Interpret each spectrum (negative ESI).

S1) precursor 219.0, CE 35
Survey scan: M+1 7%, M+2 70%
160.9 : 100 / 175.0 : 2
Ion formula C8H5Cl2O3-; adduct and structure open. This scan alone may not settle the call. Observed at 44.8 min.

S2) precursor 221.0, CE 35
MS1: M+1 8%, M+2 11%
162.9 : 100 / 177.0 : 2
Ion formula C8H5Cl2O3-; adduct and structure open. What was isolated is the M+2 isotope of that ion. Observed at 44.8 min.

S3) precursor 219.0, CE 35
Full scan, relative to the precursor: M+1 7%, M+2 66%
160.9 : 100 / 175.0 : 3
Ion formula probably C8H5Cl2O3-. Observed at 44.8 min.

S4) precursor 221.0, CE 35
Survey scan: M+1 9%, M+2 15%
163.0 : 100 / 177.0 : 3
Ion formula probably C8H5Cl2O3-. What was isolated is the M+2 isotope of that ion. Observed at 44.9 min.

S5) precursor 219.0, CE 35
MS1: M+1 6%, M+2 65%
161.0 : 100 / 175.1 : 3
Ion formula probably C8H5Cl2O3-. Observed at 44.9 min.

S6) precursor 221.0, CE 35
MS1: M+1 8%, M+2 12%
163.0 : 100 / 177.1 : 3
Ion formula probably C8H5Cl2O3-. What was isolated is the M+2 isotope of that ion. Observed at 44.9 min.

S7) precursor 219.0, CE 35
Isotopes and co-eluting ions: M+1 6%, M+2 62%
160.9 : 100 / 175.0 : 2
Ion formula probably C8H5Cl2O3-. This scan alone may not settle the call. Observed at 44.9 min.

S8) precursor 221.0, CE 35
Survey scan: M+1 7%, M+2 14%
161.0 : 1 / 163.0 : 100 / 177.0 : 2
Ion formula C8H5Cl2O3-; adduct and structure open. What was isolated is the M+2 isotope of that ion. Observed at 44.9 min.

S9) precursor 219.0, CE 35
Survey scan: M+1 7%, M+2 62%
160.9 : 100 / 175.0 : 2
Ion formula C8H5Cl2O3-; adduct and structure open. This scan alone may not settle the call. Observed at 44.9 min.

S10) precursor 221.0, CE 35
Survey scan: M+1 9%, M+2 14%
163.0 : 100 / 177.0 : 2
Ion formula C8H5Cl2O3-; adduct and structure open. What was isolated is the M+2 isotope of that ion. Observed at 44.9 min.

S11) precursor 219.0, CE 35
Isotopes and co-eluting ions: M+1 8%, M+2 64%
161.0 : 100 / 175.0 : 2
Ion formula probably C8H5Cl2O3-. Observed at 44.9 min.

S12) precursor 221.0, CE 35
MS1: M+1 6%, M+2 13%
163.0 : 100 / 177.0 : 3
Ion formula C8H5Cl2O3-; adduct and structure open. What was isolated is the M+2 isotope of that ion. Observed at 45.0 min.

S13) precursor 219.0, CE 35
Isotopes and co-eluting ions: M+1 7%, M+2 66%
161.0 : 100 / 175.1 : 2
Ion formula C8H5Cl2O3-; adduct and structure open. This scan alone may not settle the call. Observed at 45.0 min.

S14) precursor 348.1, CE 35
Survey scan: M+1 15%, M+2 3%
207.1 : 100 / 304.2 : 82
[M-H]- of C16H19N3O4S; a weak lead is Ampicillin, CC1(C)SC2C(NC(=O)C(N)c3ccccc3)C(=O)N2C1C(=O)O or something close to it. This scan alone may not settle the call. Estimated probability 0.56. Observed at 45.0 min.
Chance of each structure for C16H19N3O4S [M-H]-: Ampicillin, CC1(C)SC2C(NC(=O)C(N)c3ccccc3)C(=O)N2C1C(=O)O: 56%; CC1(C)SC2CN(NC(=O)Cc3ccccc3)C(=O)N2C1C(=O)O: 6%; Penicillin T, CC1(C)SC2C(NC(=O)Cc3ccc(N)cc3)C(=O)N2C1C(=O)O: 6%; cephradine, CC1=C(C(=O)O)N2C(=O)C(NC(=O)C(N)C3=CCC=CC3)C2SC1: 4%; other: 28%

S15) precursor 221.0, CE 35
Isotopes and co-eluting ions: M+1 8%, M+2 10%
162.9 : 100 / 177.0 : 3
Ion formula probably C8H5Cl2O3-. What was isolated is the M+2 isotope of that ion. Observed at 45.0 min.

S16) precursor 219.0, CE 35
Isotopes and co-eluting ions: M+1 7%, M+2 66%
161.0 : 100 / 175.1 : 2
Ion formula C8H5Cl2O3-; adduct and structure open. This scan alone may not settle the call. Observed at 45.0 min.

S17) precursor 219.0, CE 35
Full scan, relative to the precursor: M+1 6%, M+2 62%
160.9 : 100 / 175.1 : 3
Ion formula probably C8H5Cl2O3-. Observed at 45.1 min.

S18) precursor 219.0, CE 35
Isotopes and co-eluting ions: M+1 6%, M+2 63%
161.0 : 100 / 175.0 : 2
Ion formula probably C8H5Cl2O3-. This scan alone may not settle the call. Observed at 45.1 min.

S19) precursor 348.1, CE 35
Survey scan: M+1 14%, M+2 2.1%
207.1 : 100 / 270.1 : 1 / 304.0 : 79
[M-H]- of C16H19N3O4S; a weak lead is Ampicillin, CC1(C)SC2C(NC(=O)C(N)c3ccccc3)C(=O)N2C1C(=O)O or something close to it. This scan alone may not settle the call. Estimated probability 0.56. Observed at 45.1 min.
Chance of each structure for C16H19N3O4S [M-H]-: Ampicillin, CC1(C)SC2C(NC(=O)C(N)c3ccccc3)C(=O)N2C1C(=O)O: 56%; CC1(C)SC2CN(NC(=O)Cc3ccccc3)C(=O)N2C1C(=O)O: 6%; Penicillin T, CC1(C)SC2C(NC(=O)Cc3ccc(N)cc3)C(=O)N2C1C(=O)O: 6%; cephradine, CC1=C(C(=O)O)N2C(=O)C(NC(=O)C(N)C3=CCC=CC3)C2SC1: 4%; other: 28%

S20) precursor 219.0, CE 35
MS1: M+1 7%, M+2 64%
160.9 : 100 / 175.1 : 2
Ion formula C8H5Cl2O3-; adduct and structure open. This scan alone may not settle the call. Observed at 45.1 min.

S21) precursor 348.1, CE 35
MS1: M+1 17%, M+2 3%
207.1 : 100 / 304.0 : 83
[M-H]- of C16H19N3O4S; a weak lead is Ampicillin, CC1(C)SC2C(NC(=O)C(N)c3ccccc3)C(=O)N2C1C(=O)O or something close to it. This scan alone may not settle the call. Estimated probability 0.56. Observed at 45.1 min.
Chance of each structure for C16H19N3O4S [M-H]-: Ampicillin, CC1(C)SC2C(NC(=O)C(N)c3ccccc3)C(=O)N2C1C(=O)O: 56%; CC1(C)SC2CN(NC(=O)Cc3ccccc3)C(=O)N2C1C(=O)O: 6%; Penicillin T, CC1(C)SC2C(NC(=O)Cc3ccc(N)cc3)C(=O)N2C1C(=O)O: 6%; cephradine, CC1=C(C(=O)O)N2C(=O)C(NC(=O)C(N)C3=CCC=CC3)C2SC1: 4%; other: 28%

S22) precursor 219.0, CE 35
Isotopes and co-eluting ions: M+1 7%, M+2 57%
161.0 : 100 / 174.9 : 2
Ion formula probably C8H5Cl2O3-. This scan alone may not settle the call. Observed at 45.2 min.

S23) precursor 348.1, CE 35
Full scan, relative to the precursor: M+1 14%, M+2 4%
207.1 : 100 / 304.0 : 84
[M-H]- of C16H19N3O4S; a weak lead is Ampicillin, CC1(C)SC2C(NC(=O)C(N)c3ccccc3)C(=O)N2C1C(=O)O or something close to it. This scan alone may not settle the call. Estimated probability 0.56. Observed at 45.2 min.
Chance of each structure for C16H19N3O4S [M-H]-: Ampicillin, CC1(C)SC2C(NC(=O)C(N)c3ccccc3)C(=O)N2C1C(=O)O: 56%; CC1(C)SC2CN(NC(=O)Cc3ccccc3)C(=O)N2C1C(=O)O: 6%; Penicillin T, CC1(C)SC2C(NC(=O)Cc3ccc(N)cc3)C(=O)N2C1C(=O)O: 6%; cephradine, CC1=C(C(=O)O)N2C(=O)C(NC(=O)C(N)C3=CCC=CC3)C2SC1: 4%; other: 28%

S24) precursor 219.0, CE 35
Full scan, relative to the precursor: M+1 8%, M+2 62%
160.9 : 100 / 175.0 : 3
Ion formula probably C8H5Cl2O3-. Observed at 45.2 min.

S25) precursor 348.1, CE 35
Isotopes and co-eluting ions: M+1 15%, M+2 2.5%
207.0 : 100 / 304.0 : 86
[M-H]- of C16H19N3O4S; a weak lead is Ampicillin, CC1(C)SC2C(NC(=O)C(N)c3ccccc3)C(=O)N2C1C(=O)O or something close to it. This scan alone may not settle the call. Estimated probability 0.56. Observed at 45.2 min.
Chance of each structure for C16H19N3O4S [M-H]-: Ampicillin, CC1(C)SC2C(NC(=O)C(N)c3ccccc3)C(=O)N2C1C(=O)O: 56%; CC1(C)SC2CN(NC(=O)Cc3ccccc3)C(=O)N2C1C(=O)O: 6%; Penicillin T, CC1(C)SC2C(NC(=O)Cc3ccc(N)cc3)C(=O)N2C1C(=O)O: 6%; cephradine, CC1=C(C(=O)O)N2C(=O)C(NC(=O)C(N)C3=CCC=CC3)C2SC1: 4%; other: 28%

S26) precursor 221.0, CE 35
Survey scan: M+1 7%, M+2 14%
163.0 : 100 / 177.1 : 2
Ion formula C8H5Cl2O3-; adduct and structure open. What was isolated is the M+2 isotope of that ion. Observed at 45.2 min.

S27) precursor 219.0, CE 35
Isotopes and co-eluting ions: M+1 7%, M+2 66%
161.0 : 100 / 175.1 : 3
Ion formula probably C8H5Cl2O3-. This scan alone may not settle the call. Observed at 45.2 min.

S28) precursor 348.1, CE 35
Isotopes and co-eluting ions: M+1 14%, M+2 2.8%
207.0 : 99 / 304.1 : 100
Ion formula probably C16H18N3O4S-. This scan alone may not settle the call. Observed at 45.2 min.

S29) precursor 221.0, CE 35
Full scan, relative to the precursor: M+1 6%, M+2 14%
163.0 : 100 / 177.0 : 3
Ion formula C8H5Cl2O3-; adduct and structure open. What was isolated is the M+2 isotope of that ion. Observed at 45.2 min.

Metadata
Listed for the study as a whole: Jatropha curcas, blank sample
MS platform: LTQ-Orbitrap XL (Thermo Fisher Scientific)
Sample metadata: organism: Jatropha curcas; isolate: KDRI2022_SE15_JC0001; tissue: fruit; dev stage: stage 1 (female flower-buds)
Title: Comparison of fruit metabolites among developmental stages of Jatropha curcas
